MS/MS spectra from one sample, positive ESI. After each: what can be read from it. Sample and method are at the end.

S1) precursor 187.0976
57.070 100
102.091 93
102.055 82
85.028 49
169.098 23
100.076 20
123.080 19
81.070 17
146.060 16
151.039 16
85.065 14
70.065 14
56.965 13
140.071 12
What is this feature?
Losses from the precursor: CH2O2 + H2O to 123.080. Low-mass fragments fit 123.080 C8H11O+, 85.065 C5H9O+, 85.028 C4H5O2+, 81.070 C6H9+, 57.070 C4H9+. Elutes at 0.7 min.

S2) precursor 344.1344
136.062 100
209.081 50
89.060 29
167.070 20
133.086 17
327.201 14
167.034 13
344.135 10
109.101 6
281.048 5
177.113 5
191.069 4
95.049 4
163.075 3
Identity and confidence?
Tentative composition C15H22NO8+. This ion alone may not settle the call. Elutes at 2.3 min.
Fragment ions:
- 89.060 C4H9O2+
- 109.101 C8H13+
- 133.086 C6H13O3+
- 167.034 C8H7O4+
- 167.070 C9H11O3+
- 177.113 C8H17O4+
- 191.069 C11H11O3+
- 209.081 C11H13O4+
- 344.135 precursor

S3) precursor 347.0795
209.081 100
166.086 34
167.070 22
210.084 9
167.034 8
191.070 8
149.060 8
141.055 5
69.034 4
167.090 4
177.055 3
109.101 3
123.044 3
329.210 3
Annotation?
Tentative composition C14H19O8S+. Elutes at 2.4 min.
Fragment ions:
- 141.055 C7H9O3+
- 149.060 C9H9O2+
- 167.034 C8H7O4+
- 167.070 C9H11O3+
- 191.070 C11H11O3+
- 209.081 C11H13O4+

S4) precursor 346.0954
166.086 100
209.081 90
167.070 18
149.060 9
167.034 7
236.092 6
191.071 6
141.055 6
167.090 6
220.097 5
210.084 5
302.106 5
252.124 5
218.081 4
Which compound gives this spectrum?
Tentative composition C14H20NO7S+. Elutes at 2.5 min.
Fragment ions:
- 141.055 C7H9O3+
- 149.060 C9H9O2+
- 166.086 C9H12NO2+
- 167.034 C8H7O4+
- 167.070 C9H11O3+
- 191.071 C11H11O3+
- 209.081 C11H13O4+
- 218.081 C12H12NO3+
- 220.097 C12H14NO3+
- 236.092 C12H14NO4+
- 252.124 C13H18NO4+
- 302.106 C13H20NO5S+

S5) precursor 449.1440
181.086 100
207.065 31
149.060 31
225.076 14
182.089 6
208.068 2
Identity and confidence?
Tentative composition C22H25O10+. This ion alone may not settle the call. Elutes at 2.6 min.
Fragment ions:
- 149.060 C9H9O2+
- 181.086 C10H13O3+
- 207.065 C11H11O4+
- 225.076 C11H13O5+

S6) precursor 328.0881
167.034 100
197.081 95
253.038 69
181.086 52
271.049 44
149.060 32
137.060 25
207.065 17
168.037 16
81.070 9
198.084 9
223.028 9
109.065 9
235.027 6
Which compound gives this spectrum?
Low-mass fragments fit 109.065 C7H9O+, 81.070 C6H9+. Elutes at 2.6 min.

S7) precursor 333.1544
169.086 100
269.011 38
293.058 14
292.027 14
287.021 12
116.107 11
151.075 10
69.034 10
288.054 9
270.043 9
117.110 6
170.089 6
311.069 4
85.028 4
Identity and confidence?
Tentative composition C15H25O8+. Elutes at 2.7 min.
Fragment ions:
- 69.034 C4H5O+
- 151.075 C9H11O2+
- 169.086 C9H13O3+

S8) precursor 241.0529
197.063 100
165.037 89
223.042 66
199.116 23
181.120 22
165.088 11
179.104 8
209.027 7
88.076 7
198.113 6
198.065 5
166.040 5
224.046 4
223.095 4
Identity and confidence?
Losses from the precursor: H2O to 223.042, CO2 to 197.063. Ranked ion formulas (unconfirmed): C11H13O4S+, score 0.86. The first would be C11H12O4S as [M+H]+. Assuming C11H13O4S+: main product ions: 223.042 C11H11O3S+, 209.027 C10H9O3S+, 197.063 C10H13O2S+, 165.037 C9H9OS+. Elutes at 3.0 min.

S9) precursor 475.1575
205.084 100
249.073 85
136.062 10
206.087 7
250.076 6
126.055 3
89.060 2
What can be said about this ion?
Tentative composition C22H28NaO10+. Elutes at 3.0 min.
Fragment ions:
- 205.084 C10H14NaO3+
- 249.073 C11H14NaO5+

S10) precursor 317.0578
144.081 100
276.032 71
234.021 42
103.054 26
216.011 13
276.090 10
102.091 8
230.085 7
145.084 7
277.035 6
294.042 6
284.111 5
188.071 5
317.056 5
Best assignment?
Low-mass fragments fit 144.081 C10H10N+, 103.054 C8H7+, 102.091 C5H12NO+. Elutes at 3.1 min.

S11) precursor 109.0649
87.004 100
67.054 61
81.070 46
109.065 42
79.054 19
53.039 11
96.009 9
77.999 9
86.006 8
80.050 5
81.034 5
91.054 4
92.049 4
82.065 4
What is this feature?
Ion formula C7H9O+; adduct and structure open. Elutes at 3.2 min.
Fragment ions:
- 53.039 C4H5+
- 67.054 C5H7+
- 79.054 C6H7+
- 81.034 C5H5O+
- 81.070 C6H9+
- 91.054 C7H7+
- 109.065 precursor

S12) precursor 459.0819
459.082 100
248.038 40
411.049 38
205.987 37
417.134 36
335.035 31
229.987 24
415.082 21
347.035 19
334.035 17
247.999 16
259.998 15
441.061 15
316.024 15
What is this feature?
No annotation. Elutes at 3.7 min.

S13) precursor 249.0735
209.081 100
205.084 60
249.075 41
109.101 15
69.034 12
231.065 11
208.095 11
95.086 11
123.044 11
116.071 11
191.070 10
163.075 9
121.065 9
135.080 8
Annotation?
Tentative composition C11H14NaO5+. Elutes at 4.0 min.
Fragment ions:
- 69.034 C4H5O+
- 95.086 C7H11+
- 109.101 C8H13+
- 121.065 C8H9O+
- 123.044 C7H7O2+
- 135.080 C9H11O+
- 163.075 C10H11O2+
- 191.070 C11H11O3+
- 205.084 C10H14NaO3+
- 209.081 C11H13O4+
- 249.075 precursor

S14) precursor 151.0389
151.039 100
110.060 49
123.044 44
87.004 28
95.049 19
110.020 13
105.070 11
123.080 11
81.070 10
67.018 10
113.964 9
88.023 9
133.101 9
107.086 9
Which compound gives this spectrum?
Ion formula C8H7O3+; adduct and structure open. This scan alone may not settle the call. Elutes at 4.4 min.

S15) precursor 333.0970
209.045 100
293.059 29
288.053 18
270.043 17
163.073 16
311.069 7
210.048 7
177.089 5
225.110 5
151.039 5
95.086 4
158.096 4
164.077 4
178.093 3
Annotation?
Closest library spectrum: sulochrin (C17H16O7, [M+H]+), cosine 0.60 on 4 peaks; too weak to name it. Elutes at 4.5 min.

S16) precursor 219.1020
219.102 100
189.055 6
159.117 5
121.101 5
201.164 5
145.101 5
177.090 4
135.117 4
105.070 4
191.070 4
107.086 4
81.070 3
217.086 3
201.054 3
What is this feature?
Likely formula C13H14O3 ([M+H]+, ion C13H15O3+). Elutes at 4.6 min.
Candidates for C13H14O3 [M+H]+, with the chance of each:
- 7-Hydroxy-4-methyl-3-propyl-2H-chromen-2-one, CCCc1c(C)c2ccc(O)cc2oc1=O, p=0.37
- 8-hydroxy-4-methyl-3-propylchromen-2-one, CCCc1c(C)c2cccc(O)c2oc1=O, p=0.04
- not listed, p=0.59
Fragment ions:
- 81.070 C6H9+
- 105.070 C8H9+
- 107.086 C8H11+
- 121.101 C9H13+
- 135.117 C10H15+
- 145.101 C11H13+
- 177.090 C11H13O2+
- 189.055 C11H9O3+
- 191.070 C11H11O3+
- 219.102 precursor

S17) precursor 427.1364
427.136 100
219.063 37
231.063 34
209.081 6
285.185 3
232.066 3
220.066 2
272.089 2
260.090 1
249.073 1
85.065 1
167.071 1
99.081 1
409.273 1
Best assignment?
Tentative composition C21H24NaO8+. Elutes at 4.6 min.
Fragment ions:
- 209.081 C11H13O4+
- 219.063 C10H12NaO4+
- 231.063 C11H12NaO4+
- 427.136 precursor

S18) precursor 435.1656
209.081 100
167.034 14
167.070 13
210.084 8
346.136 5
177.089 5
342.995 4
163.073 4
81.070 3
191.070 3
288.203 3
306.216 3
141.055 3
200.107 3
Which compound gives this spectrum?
Tentative composition C22H27O9+. This ion alone may not settle the call. Elutes at 4.7 min.
Fragment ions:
- 167.034 C8H7O4+
- 167.070 C9H11O3+
- 209.081 C11H13O4+

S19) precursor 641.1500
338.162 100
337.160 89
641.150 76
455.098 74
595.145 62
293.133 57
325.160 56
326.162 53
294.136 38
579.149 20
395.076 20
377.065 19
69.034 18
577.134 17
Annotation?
Tentative composition C31H29O15+. Elutes at 4.9 min.
Fragment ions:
- 69.034 C4H5O+
- 293.133 C23H17+
- 325.160 C24H21O+
- 337.160 C25H21O+
- 377.065 C21H13O7+
- 395.076 C21H15O8+
- 455.098 C23H19O10+
- 577.134 C30H25O12+
- 579.149 C30H27O12+
- 595.145 C30H27O13+
- 641.150 precursor

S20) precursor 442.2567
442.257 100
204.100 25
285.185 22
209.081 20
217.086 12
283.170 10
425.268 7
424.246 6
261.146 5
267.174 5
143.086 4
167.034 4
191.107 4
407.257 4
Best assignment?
Losses from the precursor: H2O to 424.246. Low-mass fragments fit 143.086 C11H11+. Ranked ion formulas (unconfirmed): C24H37NNaO5+, score 0.12. Elutes at 5.0 min.

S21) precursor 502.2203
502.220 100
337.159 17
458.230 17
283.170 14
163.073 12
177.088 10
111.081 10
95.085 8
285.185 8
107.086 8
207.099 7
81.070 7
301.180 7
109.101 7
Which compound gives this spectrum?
Tentative composition C28H33NNaO6+. This ion alone may not settle the call. Elutes at 5.0 min.
Fragment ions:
- 81.070 C6H9+
- 95.085 C7H11+
- 107.086 C8H11+
- 109.101 C8H13+
- 111.081 C7H11O+
- 163.073 C8H12NaO2+
- 177.088 C9H14NaO2+
- 207.099 C10H16NaO3+
- 283.170 C19H23O2+
- 285.185 C19H25O2+
- 301.180 C19H25O3+
- 337.159 C25H21O+
- 458.230 C27H33NNaO4+
- 502.220 precursor

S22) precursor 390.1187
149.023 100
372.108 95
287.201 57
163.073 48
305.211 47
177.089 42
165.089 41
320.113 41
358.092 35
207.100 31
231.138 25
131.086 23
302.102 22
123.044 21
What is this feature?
Tentative composition C19H20NO8+. Elutes at 5.1 min.
Fragment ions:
- 123.044 C7H7O2+
- 131.086 C10H11+
- 149.023 C8H5O3+
- 302.102 C16H16NO5+
- 320.113 C16H18NO6+
- 358.092 C18H16NO7+
- 372.108 C19H18NO7+

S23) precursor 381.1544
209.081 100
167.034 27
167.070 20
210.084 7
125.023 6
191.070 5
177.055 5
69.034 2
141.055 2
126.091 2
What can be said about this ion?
Tentative composition C19H25O8+. Elutes at 5.2 min.
Candidates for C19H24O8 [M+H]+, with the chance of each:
- Sargassopenilline B, CC(=O)OC1CCC(C)OC12OCc1c(cc(O)c(C)c1O)C2OC(C)=O, p=0.11
- 1,2-bis(4-hydroxy-3,5-dimethoxyphenyl)propane-1,3-diol, COc1cc(C(O)C(CO)c2cc(OC)c(O)c(OC)c2)cc(OC)c1O, p=0.06
- Dihydrohypothemycin, COc1cc(O)c2c(c1)C1OC1CC(O)C(O)C(=O)CCCC(C)OC2=O, p=0.05
- COc1cc(CO)ccc1OC(CO)C(O)c1cc(OC)c(O)c(OC)c1, p=0.03
- not listed, p=0.75
Fragment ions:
- 125.023 C6H5O3+
- 167.034 C8H7O4+
- 167.070 C9H11O3+
- 177.055 C10H9O3+
- 191.070 C11H11O3+
- 209.081 C11H13O4+

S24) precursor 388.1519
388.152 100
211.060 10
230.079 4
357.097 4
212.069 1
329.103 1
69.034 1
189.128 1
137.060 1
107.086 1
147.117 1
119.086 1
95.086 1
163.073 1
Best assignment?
Tentative composition C22H23NNaO4+. Elutes at 5.2 min.
Fragment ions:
- 69.034 C4H5O+
- 95.086 C7H11+
- 107.086 C8H11+
- 119.086 C9H11+
- 137.060 C8H9O2+
- 147.117 C11H15+
- 163.073 C8H12NaO2+
- 189.128 C13H17O+
- 211.060 C11H10NNaO2+•
- 212.069 C11H11NNaO2+
- 230.079 C11H13NNaO3+
- 329.103 C19H16NNaO3+•
- 388.152 precursor

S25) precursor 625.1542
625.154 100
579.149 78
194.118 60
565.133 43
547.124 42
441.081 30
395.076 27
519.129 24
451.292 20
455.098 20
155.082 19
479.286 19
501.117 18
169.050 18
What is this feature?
Likely formula C31H28O14 ([M+H]+, ion C31H29O14+). Elutes at 5.4 min.
Fragment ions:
- 169.050 C8H9O4+
- 395.076 C21H15O8+
- 441.081 C22H17O10+
- 455.098 C23H19O10+
- 501.117 C28H21O9+
- 519.129 C28H23O10+
- 547.124 C29H23O11+
- 565.133 C29H25O12+
- 579.149 C30H27O12+
- 625.154 precursor

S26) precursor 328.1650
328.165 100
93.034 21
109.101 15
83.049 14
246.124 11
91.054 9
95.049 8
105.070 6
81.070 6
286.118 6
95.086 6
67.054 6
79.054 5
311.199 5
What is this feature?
Losses from the precursor: C3H6 to 286.118. Low-mass fragments fit 109.101 C8H13+, 105.070 C8H9+, 95.086 C7H11+, 95.049 C6H7O+, 93.034 C6H5O+, 91.054 C7H7+, 83.049 C5H7O+, 81.070 C6H9+, 79.054 C6H7+, 67.054 C5H7+. Often a marker: 91.054 (benzyl or tropylium); isomers are possible. Ranked ion formulas (unconfirmed): C18H22N3O3+, score 0.30. Elutes at 5.4 min.

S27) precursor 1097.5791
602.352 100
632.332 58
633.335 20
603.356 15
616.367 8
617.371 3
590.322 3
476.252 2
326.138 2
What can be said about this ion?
Tentative composition C61H86NaO16+. This ion alone may not settle the call. Much of the strong signal is not assigned to this ion. Elutes at 5.5 min.

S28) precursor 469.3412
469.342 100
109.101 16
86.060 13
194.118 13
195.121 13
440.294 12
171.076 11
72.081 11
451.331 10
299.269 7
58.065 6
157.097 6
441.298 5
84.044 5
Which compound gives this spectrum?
Tentative composition C29H45N2O3+. This scan alone may not settle the call. Elutes at 5.5 min.
Fragment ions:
- 58.065 C3H8N+
- 72.081 C4H10N+
- 84.044 C4H6NO+
- 86.060 C4H8NO+
- 109.101 C8H13+
- 157.097 C7H13N2O2+
- 171.076 C7H11N2O3+
- 194.118 C11H16NO2+
- 299.269 C17H35N2O2+
- 451.331 C29H43N2O2+
- 469.342 precursor

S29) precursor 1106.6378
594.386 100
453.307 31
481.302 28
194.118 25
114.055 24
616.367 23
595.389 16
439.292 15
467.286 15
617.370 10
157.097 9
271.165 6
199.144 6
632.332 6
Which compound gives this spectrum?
Low-mass fragments fit 157.097 C7H13N2O2+, 114.055 C5H8NO2+. Elutes at 5.5 min.

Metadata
Organism or sample type: Alternaria
MS platform: Q Exactive
Study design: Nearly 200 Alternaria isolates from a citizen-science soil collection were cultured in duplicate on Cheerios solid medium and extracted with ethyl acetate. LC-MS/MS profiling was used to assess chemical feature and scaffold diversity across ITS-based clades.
Extract: ethyl acetate
Material: fungal culture extract
Time: 3 weeks
Method: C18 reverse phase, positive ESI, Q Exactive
Study: Chemical and Genetic Fungal Diversity
Repository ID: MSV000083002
